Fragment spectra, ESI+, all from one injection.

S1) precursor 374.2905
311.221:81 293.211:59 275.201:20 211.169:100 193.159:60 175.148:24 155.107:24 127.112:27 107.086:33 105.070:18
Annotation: Tentative composition C20H40NO5+. This scan alone may not settle the call. Retention 167 s.
Assigned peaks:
- 105.070 = C8H9+
- 107.086 = C8H11+
- 127.112 = C8H15O+
- 155.107 = C9H15O2+
- 175.148 = C13H19+ loss of C7H21NO5
- 193.159 = C13H21O+ loss of C7H19NO4
- 211.169 = C13H23O2+ loss of C7H17NO3
- 275.201 = C18H27O2+ loss of C2H13NO3
- 293.211 = C18H29O3+ loss of C2H11NO2
- 311.221 = C18H31O4+ loss of C2H9NO

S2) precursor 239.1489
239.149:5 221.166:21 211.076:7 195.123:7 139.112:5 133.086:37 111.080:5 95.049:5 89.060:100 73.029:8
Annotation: Likely pentaethylene glycol, OCCOCCOCCOCCOCCO (C10H22O6, [M+H]+). Retention 146 s.
Assigned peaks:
- 73.029 = C3H5O2+ loss of C7H18O4
- 89.060 = C4H9O2+ loss of C6H14O4
- 95.049 = C6H7O+ loss of C4H16O5
- 111.080 = C7H11O+ loss of C3H12O5
- 133.086 = C6H13O3+ loss of C4H10O3
- 139.112 = C9H15O+ loss of CH8O5
- 195.123 = C8H19O5+ loss of C2H4O
- 239.149 = C10H23O6+ (precursor)
Ranked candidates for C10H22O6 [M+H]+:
- 84% pentaethylene glycol, OCCOCCOCCOCCOCCO
- 16% other

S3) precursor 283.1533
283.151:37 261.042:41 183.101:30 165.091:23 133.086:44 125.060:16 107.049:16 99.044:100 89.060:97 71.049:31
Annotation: Ion C15H23O5+, likely [M+H]+ of C15H22O5; structure open. This scan alone may not settle the call. Retention 139 s.
Assigned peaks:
- 71.049 = C4H7O+
- 89.060 = C4H9O2+ loss of C11H14O3
- 99.044 = C5H7O2+ loss of C10H16O3
- 107.049 = C7H7O+ loss of C8H16O4
- 125.060 = C7H9O2+ loss of C8H14O3
- 133.086 = C6H13O3+ loss of C9H10O2
- 165.091 = C10H13O2+ loss of C5H10O3
- 183.101 = C10H15O3+ loss of C5H8O2
- 283.151 = C15H23O5+ (precursor)

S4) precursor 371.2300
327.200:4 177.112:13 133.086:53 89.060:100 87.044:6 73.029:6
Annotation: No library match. No formula scored well. Small ions: 133.086 C6H13O3+, 89.060 C4H9O2+, 87.044 C4H7O2+, 73.029 C3H5O2+. Retention 125 s.

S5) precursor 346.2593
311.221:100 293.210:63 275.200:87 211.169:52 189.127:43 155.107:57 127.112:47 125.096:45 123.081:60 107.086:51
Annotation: Tentative composition C18H36NO5+. Retention 166 s.
Assigned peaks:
- 107.086 = C8H11+
- 123.081 = C8H11O+
- 125.096 = C8H13O+
- 127.112 = C8H15O+
- 155.107 = C9H15O2+ loss of C9H21NO3
- 189.127 = C13H17O+ loss of C5H19NO4
- 211.169 = C13H23O2+ loss of C5H13NO3
- 275.200 = C18H27O2+ loss of H9NO3
- 293.210 = C18H29O3+ loss of 2 H2O + NH3
- 311.221 = C18H31O4+ loss of H2O + NH3

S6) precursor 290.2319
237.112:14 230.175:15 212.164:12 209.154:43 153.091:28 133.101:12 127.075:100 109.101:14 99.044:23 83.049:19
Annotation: Tentative composition C15H32NO4+. Retention 116 s.
Assigned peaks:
- 83.049 = C5H7O+
- 99.044 = C5H7O2+ loss of C10H25NO2
- 109.101 = C8H13+ loss of C7H19NO4
- 127.075 = C7H11O2+ loss of C8H21NO2
- 133.101 = C10H13+ loss of C5H19NO4
- 153.091 = C9H13O2+ loss of C6H19NO2
- 209.154 = C13H21O2+ loss of C2H11NO2
- 212.164 = C12H22NO2+ loss of C3H10O2
- 230.175 = C12H24NO3+ loss of C3H8O

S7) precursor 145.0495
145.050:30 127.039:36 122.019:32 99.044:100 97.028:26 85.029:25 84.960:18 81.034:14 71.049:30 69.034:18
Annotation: Tentative composition C6H9O4+. Retention 157 s.
Assigned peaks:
- 69.034 = C4H5O+ loss of C2H4O3
- 71.049 = C4H7O+ loss of C2H2O3
- 81.034 = C5H5O+ loss of CH2O2 + H2O
- 85.029 = C4H5O2+ loss of C2H4O2
- 97.028 = C5H5O2+ loss of CH4O2
- 99.044 = C5H7O2+ loss of CH2O2
- 127.039 = C6H7O3+ loss of H2O
- 145.050 = C6H9O4+ (precursor)

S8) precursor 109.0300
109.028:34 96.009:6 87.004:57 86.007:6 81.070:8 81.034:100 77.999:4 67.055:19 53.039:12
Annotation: Ion C6H5O2+, likely [M+H]+ of C6H4O2; structure open. Retention 154 s.
Assigned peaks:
- 53.039 = C4H5+ loss of C2O2
- 81.034 = C5H5O+ loss of CO
- 109.028 = C6H5O2+ (precursor)
Ranked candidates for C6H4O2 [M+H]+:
- 30% 1,4-benzoquinone, O=C1C=CC(=O)C=C1
- 7% 1,2-Benzoquinone, O=C1C=CC=CC1=O
- 4% 7-oxabicyclo[2.2.1]hepta-3,5-dien-2-one, O=C1C=C2C=CC1O2
- 59% other

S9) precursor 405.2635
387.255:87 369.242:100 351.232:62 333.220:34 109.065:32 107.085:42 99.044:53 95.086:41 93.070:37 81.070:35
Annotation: Ion C24H37O5+, likely [M+H]+ of C24H36O5; structure open. Retention 165 s.
Assigned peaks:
- 81.070 = C6H9+
- 93.070 = C7H9+
- 95.086 = C7H11+
- 99.044 = C5H7O2+
- 107.085 = C8H11+
- 109.065 = C7H9O+
- 333.220 = C24H29O+ loss of H8O4
- 351.232 = C24H31O2+ loss of 3 H2O
- 369.242 = C24H33O3+ loss of 2 H2O
Ranked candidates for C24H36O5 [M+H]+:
- 7% CC(CCC(=O)O)C1CCC2C3C(=CC(O)C12C)C1(C)CCC(O)=CC1CC3O
- 5% 2beta,3beta-Dihydroxy-6-oxo-5alpha-chol-7-en-24-oic acid, CC(CCC(=O)O)C1CCC2C3=CC(=O)C4CC(O)C(O)CC4(C)C3CCC21C
- 88% other

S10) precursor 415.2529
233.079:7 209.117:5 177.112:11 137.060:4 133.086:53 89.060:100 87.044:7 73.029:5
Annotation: [M+H]+ of C18H38O10; best candidate, uncertain: Nonaethylene glycol, OCCOCCOCCOCCOCCOCCOCCOCCOCCO. Retention 149 s.
Assigned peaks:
- 73.029 = C3H5O2+
- 87.044 = C4H7O2+
- 89.060 = C4H9O2+
- 133.086 = C6H13O3+
- 137.060 = C8H9O2+
- 177.112 = C8H17O4+
- 209.117 = C12H17O3+
Ranked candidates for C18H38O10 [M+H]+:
- 63% Nonaethylene glycol, OCCOCCOCCOCCOCCOCCOCCOCCOCCO
- 37% other

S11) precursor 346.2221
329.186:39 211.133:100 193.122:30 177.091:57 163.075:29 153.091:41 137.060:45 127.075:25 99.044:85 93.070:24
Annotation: Ion C17H32NO6+, likely [M+NH4]+ of C17H28O6; structure open. Retention 139 s.
Assigned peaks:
- 93.070 = C7H9+
- 99.044 = C5H7O2+
- 127.075 = C7H11O2+
- 137.060 = C8H9O2+
- 153.091 = C9H13O2+ loss of C8H19NO4
- 163.075 = C10H11O2+ loss of C7H21NO4
- 177.091 = C11H13O2+ loss of C6H19NO4
- 211.133 = C12H19O3+ loss of C5H13NO3

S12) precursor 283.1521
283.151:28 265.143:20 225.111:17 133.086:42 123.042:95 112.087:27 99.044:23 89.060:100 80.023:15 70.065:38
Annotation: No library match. No formula scored well. Neutral losses: H2O to 265.143. Small ions: 133.086 C6H13O3+, 112.087 C5H10N3+, 99.044 C5H7O2+, 89.060 C4H9O2+, 70.065 C4H8N+. Retention 128 s.

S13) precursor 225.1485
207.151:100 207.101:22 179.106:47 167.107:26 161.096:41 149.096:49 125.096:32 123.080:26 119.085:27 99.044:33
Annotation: Ion C13H21O3+, likely [M+H]+ of C13H20O3; structure open. Retention 127 s.
Assigned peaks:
- 99.044 = C5H7O2+ loss of C8H14O
- 119.085 = C9H11+ loss of C4H10O3
- 123.080 = C8H11O+ loss of C5H10O2
- 125.096 = C8H13O+ loss of C5H8O2
- 149.096 = C10H13O+ loss of C3H8O2
- 161.096 = C11H13O+ loss of C2H8O2
- 167.107 = C10H15O2+ loss of C3H6O
- 179.106 = C11H15O2+ loss of C2H6O

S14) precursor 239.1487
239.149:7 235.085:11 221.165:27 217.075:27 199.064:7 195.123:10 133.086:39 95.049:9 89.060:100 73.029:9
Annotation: [M+H]+ of C10H22O6; best candidate, uncertain: pentaethylene glycol, OCCOCCOCCOCCOCCO. Retention 123 s.
Assigned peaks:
- 73.029 = C3H5O2+ loss of C7H18O4
- 89.060 = C4H9O2+ loss of C6H14O4
- 95.049 = C6H7O+ loss of C4H16O5
- 133.086 = C6H13O3+ loss of C4H10O3
- 195.123 = C8H19O5+ loss of C2H4O
- 239.149 = C10H23O6+ (precursor)
Ranked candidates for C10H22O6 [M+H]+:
- 50% pentaethylene glycol, OCCOCCOCCOCCOCCO
- 3% 4-[2-[2-(2-hydroxyethoxy)ethoxy]ethoxy]butane-1,3-diol, OCCOCCOCCOCC(O)CCO
- 47% other

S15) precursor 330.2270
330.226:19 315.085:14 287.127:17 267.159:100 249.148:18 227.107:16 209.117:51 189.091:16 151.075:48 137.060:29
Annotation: Ion formula C17H32NO5+; adduct and structure open. This scan alone may not settle the call. Retention 138 s.
Assigned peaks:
- 137.060 = C8H9O2+ loss of C9H23NO3
- 151.075 = C9H11O2+ loss of C8H21NO3
- 249.148 = C15H21O3+ loss of C2H11NO2
- 267.159 = C15H23O4+ loss of C2H9NO
- 330.226 = C17H32NO5+ (precursor)

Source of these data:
Source given for the study: environmental samples
Acquired on: Q Exactive
Study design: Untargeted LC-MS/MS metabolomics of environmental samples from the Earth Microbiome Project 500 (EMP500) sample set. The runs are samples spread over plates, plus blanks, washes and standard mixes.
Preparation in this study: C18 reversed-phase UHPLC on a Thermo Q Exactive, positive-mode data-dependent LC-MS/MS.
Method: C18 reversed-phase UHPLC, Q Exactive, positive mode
Title: EMP 500 Metabolomics
Tags: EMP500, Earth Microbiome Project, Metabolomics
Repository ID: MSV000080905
